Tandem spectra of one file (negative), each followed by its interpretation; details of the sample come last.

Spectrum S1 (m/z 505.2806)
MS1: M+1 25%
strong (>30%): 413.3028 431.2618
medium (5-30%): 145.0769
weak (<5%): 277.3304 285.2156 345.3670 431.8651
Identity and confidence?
Ion formula probably C28H41O8-. This scan alone may not settle the call. Observed at 78.2 min. Collision energy 35.

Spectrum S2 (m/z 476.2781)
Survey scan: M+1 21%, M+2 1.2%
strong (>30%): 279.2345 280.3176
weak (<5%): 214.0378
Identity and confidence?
Ion formula probably C23H43NO7P-. Some main peaks are unassigned, so the spectrum may be mixed. Observed at 78.2 min. Collision energy 35.

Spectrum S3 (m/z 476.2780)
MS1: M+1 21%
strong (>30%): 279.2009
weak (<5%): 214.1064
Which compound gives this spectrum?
Ion formula probably C23H43NO7P-. This scan alone may not settle the call. Observed at 78.2 min. Collision energy 35.

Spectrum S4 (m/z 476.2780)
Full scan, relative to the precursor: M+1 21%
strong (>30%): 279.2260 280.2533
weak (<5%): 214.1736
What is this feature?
Tentatively the lipid LPE 18:2 (C23H44NO7P, [M-H]-). This scan alone may not settle the call. (p = 0.67). Observed at 78.2 min. Collision energy 35.

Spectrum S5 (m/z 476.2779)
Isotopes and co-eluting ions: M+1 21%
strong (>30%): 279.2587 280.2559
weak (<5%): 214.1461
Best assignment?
Composition C23H43NO7P-; not identified further. This scan alone may not settle the call. Observed at 78.2 min. Collision energy 35.

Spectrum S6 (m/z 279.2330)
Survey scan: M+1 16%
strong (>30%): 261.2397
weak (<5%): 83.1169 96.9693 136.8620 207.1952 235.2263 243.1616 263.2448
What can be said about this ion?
Ion formula probably C18H31O2-. Some main peaks are unassigned, so the spectrum may be mixed. Observed at 78.3 min. Collision energy 35.

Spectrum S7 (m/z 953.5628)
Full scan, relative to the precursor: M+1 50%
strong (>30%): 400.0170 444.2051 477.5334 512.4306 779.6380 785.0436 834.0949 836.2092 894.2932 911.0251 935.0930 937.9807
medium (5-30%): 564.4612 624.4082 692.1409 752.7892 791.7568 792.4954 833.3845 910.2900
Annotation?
Ion formula probably C46H87N2O14P2-. This ion alone may not settle the call. Some main peaks are unassigned, so the spectrum may be mixed. Observed at 78.5 min. Collision energy 35.

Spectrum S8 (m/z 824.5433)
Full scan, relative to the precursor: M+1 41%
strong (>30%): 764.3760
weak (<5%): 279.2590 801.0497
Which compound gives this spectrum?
Ion formula probably C45H79NO10P-. This scan alone may not settle the call. Some main peaks are unassigned, so the spectrum may be mixed. Observed at 78.5 min. Collision energy 35.

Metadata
Listed for the study as a whole: Petroselinum crispum, blank sample
Instrument: LTQ-FT (Thermo Fisher Scientific)
Sample metadata: treatment: greenhouse grown, 34S labeled; cultivar: Paramount; organism: Petroselinum crispum
Data set: LC-MS analysis of parsley
